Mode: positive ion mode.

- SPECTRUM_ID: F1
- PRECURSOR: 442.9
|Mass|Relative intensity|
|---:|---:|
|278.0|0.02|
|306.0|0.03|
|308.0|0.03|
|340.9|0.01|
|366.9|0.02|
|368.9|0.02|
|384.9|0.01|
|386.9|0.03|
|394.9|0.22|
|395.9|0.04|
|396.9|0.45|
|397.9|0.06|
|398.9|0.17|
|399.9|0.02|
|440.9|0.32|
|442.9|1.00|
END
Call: Likely inorganic or metal-containing ion. Confidence 0.80. Retention 3.8 min.

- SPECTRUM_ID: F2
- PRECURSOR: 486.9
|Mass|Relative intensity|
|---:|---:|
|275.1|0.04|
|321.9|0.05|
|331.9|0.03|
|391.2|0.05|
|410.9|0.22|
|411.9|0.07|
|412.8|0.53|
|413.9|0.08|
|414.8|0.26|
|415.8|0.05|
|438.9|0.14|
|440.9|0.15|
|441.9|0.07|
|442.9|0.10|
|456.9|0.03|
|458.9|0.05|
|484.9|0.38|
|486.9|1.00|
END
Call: Likely inorganic or metal-containing ion. Confidence 0.80. Retention 4.3 min.

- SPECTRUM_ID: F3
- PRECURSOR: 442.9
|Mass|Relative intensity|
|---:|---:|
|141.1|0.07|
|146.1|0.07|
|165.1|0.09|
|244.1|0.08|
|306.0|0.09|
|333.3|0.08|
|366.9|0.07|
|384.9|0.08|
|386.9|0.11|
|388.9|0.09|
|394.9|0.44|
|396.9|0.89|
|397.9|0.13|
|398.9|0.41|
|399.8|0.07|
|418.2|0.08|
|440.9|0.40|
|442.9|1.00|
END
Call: Likely inorganic or metal-containing ion. A better scan would help confirm this. Confidence 0.77. Retention 3.7 min.

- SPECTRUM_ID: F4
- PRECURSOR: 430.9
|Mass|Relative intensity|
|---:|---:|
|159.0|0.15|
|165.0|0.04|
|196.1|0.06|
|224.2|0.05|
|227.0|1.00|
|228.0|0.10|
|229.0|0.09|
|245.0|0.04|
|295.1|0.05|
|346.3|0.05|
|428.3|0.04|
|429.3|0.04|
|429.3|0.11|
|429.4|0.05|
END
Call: Likely inorganic or metal-containing ion. Confidence 0.80. Retention 11.1 min.

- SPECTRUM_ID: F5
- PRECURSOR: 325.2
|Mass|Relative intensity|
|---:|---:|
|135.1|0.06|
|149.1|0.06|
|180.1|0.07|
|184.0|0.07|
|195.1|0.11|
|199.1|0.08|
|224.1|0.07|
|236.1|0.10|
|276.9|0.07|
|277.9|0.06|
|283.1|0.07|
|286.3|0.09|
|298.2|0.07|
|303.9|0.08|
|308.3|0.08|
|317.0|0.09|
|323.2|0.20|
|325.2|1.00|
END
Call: Best ion formula, uncertain: C20H30NaO2+. Another ion of the same compound would help confirm this. Retention 7.0 min.

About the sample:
Sample origin: Cyanobacteria
Instrument: maXis
Preparation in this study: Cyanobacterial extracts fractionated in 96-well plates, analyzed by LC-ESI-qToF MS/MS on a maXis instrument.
Sample metadata: method: LC-ESI-qToF MS/MS, maXis
Study: Cyanobacteria
